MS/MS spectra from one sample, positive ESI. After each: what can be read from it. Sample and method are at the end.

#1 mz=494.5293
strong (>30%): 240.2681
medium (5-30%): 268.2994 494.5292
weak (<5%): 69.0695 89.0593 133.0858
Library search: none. Formula candidates: C33H68NO+ (score 0.77, explains 57%). The first would be C33H67NO as [M+H]+. If C33H68NO+: fragment formulas: 268.2994 C18H38N+, 240.2681 C16H34N+. tR 7.3 min. Collision energy 35.

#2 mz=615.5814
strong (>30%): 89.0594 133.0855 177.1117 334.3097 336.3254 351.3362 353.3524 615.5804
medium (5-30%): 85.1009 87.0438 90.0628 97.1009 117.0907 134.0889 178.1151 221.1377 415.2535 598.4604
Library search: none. No confident formula. Fragments with one fitting formula: 117.0907 C6H13O2+, 97.1009 C7H13+, 89.0594 C4H9O2+, 87.0438 C4H7O2+, 85.1009 C6H13+. Often a marker: 89.0594 (polyethylene glycol unit); isomers are possible. The spectrum may be mixed. tR 7.2 min. Collision energy 35.

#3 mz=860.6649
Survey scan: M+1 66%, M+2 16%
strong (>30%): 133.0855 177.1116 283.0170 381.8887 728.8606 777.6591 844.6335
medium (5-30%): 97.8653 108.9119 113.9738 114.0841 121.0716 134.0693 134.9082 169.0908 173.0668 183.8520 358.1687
Tentative composition C44H94NO14+. A better scan would help confirm this. tR 6.9 min. Collision energy 35.

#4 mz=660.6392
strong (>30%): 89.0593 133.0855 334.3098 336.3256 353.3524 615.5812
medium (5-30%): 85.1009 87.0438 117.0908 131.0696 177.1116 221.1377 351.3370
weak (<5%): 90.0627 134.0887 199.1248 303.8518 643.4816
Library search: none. No confident formula. Losses from the precursor: C2H7N to 615.5812. Fragments with one fitting formula: 131.0696 C6H11O3+, 117.0908 C6H13O2+, 89.0593 C4H9O2+, 87.0438 C4H7O2+, 85.1009 C6H13+. Often a marker: 89.0593 (polyethylene glycol unit); isomers are possible. The spectrum may be mixed. tR 7.2 min. Collision energy 35.

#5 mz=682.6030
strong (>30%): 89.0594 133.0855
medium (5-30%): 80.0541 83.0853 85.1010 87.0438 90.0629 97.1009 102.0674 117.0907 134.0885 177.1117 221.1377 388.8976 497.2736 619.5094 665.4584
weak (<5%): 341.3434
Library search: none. No confident formula. Fragments with one fitting formula: 117.0907 C6H13O2+, 97.1009 C7H13+, 89.0594 C4H9O2+, 87.0438 C4H7O2+, 85.1010 C6H13+, 83.0853 C6H11+. Often a marker: 89.0594 (polyethylene glycol unit); isomers are possible. tR 7.2 min. Collision energy 35.

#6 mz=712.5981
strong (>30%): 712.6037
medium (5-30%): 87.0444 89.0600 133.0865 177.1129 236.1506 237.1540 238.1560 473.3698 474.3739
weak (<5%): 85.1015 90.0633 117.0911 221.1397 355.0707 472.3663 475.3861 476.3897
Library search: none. No confident formula. Fragments with one fitting formula: 117.0911 C6H13O2+, 87.0444 C4H7O2+, 85.1015 C6H13+. The spectrum may be mixed. tR 7.0 min. Collision energy 35.

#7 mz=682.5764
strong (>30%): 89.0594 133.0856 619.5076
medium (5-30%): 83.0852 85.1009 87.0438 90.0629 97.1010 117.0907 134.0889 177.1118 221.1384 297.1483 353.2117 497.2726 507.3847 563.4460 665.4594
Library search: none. No confident formula. Fragments with one fitting formula: 117.0907 C6H13O2+, 97.1010 C7H13+, 89.0594 C4H9O2+, 87.0438 C4H7O2+, 85.1009 C6H13+, 83.0852 C6H11+. Often a marker: 89.0594 (polyethylene glycol unit); isomers are possible. The spectrum may be mixed. tR 7.1 min. Collision energy 35.

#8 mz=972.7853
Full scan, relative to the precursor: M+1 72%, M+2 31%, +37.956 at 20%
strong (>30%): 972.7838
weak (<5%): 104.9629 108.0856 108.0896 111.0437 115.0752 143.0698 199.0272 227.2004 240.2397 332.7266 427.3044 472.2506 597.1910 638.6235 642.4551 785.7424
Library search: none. No confident formula. Fragments with one fitting formula: 143.0698 C7H11O3+, 115.0752 C6H11O2+, 111.0437 C6H7O2+. tR 7.2 min. Collision energy 35.

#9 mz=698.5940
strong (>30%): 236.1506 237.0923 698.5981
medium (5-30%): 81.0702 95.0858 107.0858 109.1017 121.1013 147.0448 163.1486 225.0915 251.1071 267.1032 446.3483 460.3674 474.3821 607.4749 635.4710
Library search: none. No confident formula. Fragments with one fitting formula: 121.1013 C9H13+, 107.0858 C8H11+, 95.0858 C7H11+, 81.0702 C6H9+. tR 7.2 min. Collision energy 35.

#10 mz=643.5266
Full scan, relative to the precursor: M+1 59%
strong (>30%): 165.0905 [C10H13O2+] 429.3720 [C29H49O2+]
medium (5-30%): 81.0697 [C6H9+] 87.0437 [C4H7O2+] 89.0594 95.0853 [C7H11+] 133.0858 163.1114 [C11H15O+] 177.0909 [C11H13O2+] 205.1215 [C13H17O2+] 447.3836 588.2615 597.5226 [C40H69O3+] 607.5093 625.5180 [C41H69O4+] 643.5289 [precursor]
weak (<5%): 177.1119 222.0085
Ion C41H71O5+, likely [M+H]+ of C41H70O5; structure open. (p = 0.85). tR 7.5 min. Collision energy 35.

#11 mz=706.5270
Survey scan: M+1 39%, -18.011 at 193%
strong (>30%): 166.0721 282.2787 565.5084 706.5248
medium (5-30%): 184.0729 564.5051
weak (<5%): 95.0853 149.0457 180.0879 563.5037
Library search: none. No confident formula. Losses from the precursor: C2H8NO4P to 565.5084. Fragments with one fitting formula: 166.0721 C6H8N5O+. tR 7.1 min. Collision energy 35.

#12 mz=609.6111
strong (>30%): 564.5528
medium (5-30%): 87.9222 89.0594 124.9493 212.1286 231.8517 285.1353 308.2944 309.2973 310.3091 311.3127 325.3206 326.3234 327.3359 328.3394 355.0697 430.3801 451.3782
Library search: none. No confident formula. Losses from the precursor: C2H7N to 564.5528. Fragments with one fitting formula: 89.0594 C4H9O2+. tR 6.9 min. Collision energy 35.

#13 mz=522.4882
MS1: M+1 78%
strong (>30%): 250.2523 [C17H32N+] 504.4776 [C33H62NO2+]
medium (5-30%): 81.0697 [C6H9+] 82.0649 [C5H8N+] 89.0594 133.0858 238.2524 [C16H32N+] 264.2682 [C18H34N+] 268.2627 [C17H34NO+] 305.8670 311.2942 [C20H39O2+] 348.0075 353.3340 492.4774 [C32H62NO2+]
Tentatively the lipid Cer 33:2;O2 (C33H63NO3, [M+H]+). (p = 0.56). tR 6.8 min. Collision energy 35.

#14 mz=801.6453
strong (>30%): 184.0728 [C5H15NO4P+]
medium (5-30%): 124.9993 [C2H6O4P+] 453.7326 584.8954 584.9438 776.1373 801.6536 [precursor]
weak (<5%): 126.1242 128.9567 206.1497 260.1536 260.9760 276.9476 415.3204 [C27H43O3+] 424.0680 458.2304 464.9400 772.8990
Tentative composition C45H90N2O7P+. The spectrum may be mixed. tR 6.9 min. Collision energy 35.

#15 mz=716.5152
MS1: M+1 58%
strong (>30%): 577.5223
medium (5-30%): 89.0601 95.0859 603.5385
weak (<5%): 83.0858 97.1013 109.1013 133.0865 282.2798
Tentative composition C35H74NO13+. This spectrum alone may not be enough to confirm it. tR 7.5 min. Collision energy 35.

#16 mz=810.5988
strong (>30%): 184.0728 [C5H15NO4P+] 810.5942 [precursor]
medium (5-30%): 124.9997 [C2H6O4P+] 142.1166 146.9813 152.8796 172.1404 289.9727 305.3356 433.4418 593.1393 751.5162
Lipid PC 38:4 (C46H84NO8P, [M+H]+); chains and positions are not fixed. A better scan would help confirm this. (p = 0.93). tR 7.5 min. Collision energy 35.

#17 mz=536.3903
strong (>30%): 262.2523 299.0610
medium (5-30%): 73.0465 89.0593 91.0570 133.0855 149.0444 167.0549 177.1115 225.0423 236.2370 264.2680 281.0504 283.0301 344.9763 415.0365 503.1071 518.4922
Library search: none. No confident formula. Fragments with one fitting formula: 149.0444 C5H9O5+, 89.0593 C4H9O2+. Often a marker: 89.0593 (polyethylene glycol unit); isomers are possible. The spectrum may be mixed. tR 7.0 min. Collision energy 35.

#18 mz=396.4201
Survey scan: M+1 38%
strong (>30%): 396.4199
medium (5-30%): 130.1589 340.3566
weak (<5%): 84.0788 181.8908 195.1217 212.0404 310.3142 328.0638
Tentative composition C26H54NO+. A better scan would help confirm this. tR 7.4 min. Collision energy 35.

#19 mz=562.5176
strong (>30%): 262.2524 [C18H32N+] 264.2681 [C18H34N+] 544.5076 [C36H66NO2+]
medium (5-30%): 87.0438 [C4H7O2+] 89.0594 95.0853 [C7H11+] 133.0855 177.1117 252.2679 [C17H34N+] 280.2630 [C18H34NO+] 282.2791 [C18H36NO+] 526.4979 [C36H64NO+] 562.5247
weak (<5%): 94.0651 [C6H8N+] 199.8963 227.2007 [C14H27O2+] 361.9172 476.3741
Tentative composition C36H68NO3+. Another ion of the same compound would help confirm this. (p = 0.72) The spectrum may be mixed. tR 7.1 min. Collision energy 35.

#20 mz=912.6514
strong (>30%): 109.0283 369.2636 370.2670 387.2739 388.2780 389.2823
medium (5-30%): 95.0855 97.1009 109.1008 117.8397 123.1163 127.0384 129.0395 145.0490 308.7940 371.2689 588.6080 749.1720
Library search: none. No confident formula. Fragments with one fitting formula: 145.0490 C6H9O4+, 127.0384 C6H7O3+, 123.1163 C9H15+, 109.1008 C8H13+, 109.0283 C6H5O2+, 97.1009 C7H13+, 95.0855 C7H11+. tR 6.8 min. Collision energy 35.

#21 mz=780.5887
strong (>30%): 184.0729 [C5H15NO4P+] 591.5342 [C38H71O4+] 780.5900 [precursor]
medium (5-30%): 86.0962 [C5H12N+] 124.9995 [C2H6O4P+] 137.8579 335.9719
weak (<5%): 95.0853 [C7H11+] 164.9454 186.1686 414.0428 449.3337
Tentative composition C45H83NO7P+. Likely class: Glycerophospholipids. (p = 0.76). tR 6.8 min. Collision energy 35.

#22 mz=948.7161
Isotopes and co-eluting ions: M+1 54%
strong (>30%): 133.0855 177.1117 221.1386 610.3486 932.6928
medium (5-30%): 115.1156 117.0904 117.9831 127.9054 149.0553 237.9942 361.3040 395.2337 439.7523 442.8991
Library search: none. No confident formula. Fragments with one fitting formula: 117.0904 C6H13O2+. tR 7.0 min. Collision energy 35.

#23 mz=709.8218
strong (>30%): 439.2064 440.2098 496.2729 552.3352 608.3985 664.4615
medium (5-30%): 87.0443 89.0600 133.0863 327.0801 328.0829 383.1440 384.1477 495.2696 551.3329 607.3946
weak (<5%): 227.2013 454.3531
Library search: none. No confident formula. Fragments with one fitting formula: 89.0600 C4H9O2+, 87.0443 C4H7O2+. Often a marker: 89.0600 (polyethylene glycol unit); isomers are possible. tR 7.1 min. Collision energy 35.

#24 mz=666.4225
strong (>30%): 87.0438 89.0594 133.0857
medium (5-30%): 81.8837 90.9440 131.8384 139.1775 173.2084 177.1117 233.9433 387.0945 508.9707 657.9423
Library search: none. No confident formula. Fragments with one fitting formula: 89.0594 C4H9O2+, 87.0438 C4H7O2+. Often a marker: 89.0594 (polyethylene glycol unit); isomers are possible. tR 7.4 min. Collision energy 35.

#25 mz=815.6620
strong (>30%): 184.0730 [C5H15NO4P+]
medium (5-30%): 124.9994 [C2H6O4P+] 815.6624 [precursor]
Tentative composition C46H92N2O7P+. (p = 0.74). tR 7.4 min. Collision energy 35.

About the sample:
Sample origin: Homo sapiens
Mass spectrometer: Obitrap ID-X Tribrid
Run details: clinical group: deceased body donor; material: tibial bone; decomposition stage: Skeletonised; method: reversed-phase C18, positive ESI, lipidomics; time: 219 days post-mortem
Dataset: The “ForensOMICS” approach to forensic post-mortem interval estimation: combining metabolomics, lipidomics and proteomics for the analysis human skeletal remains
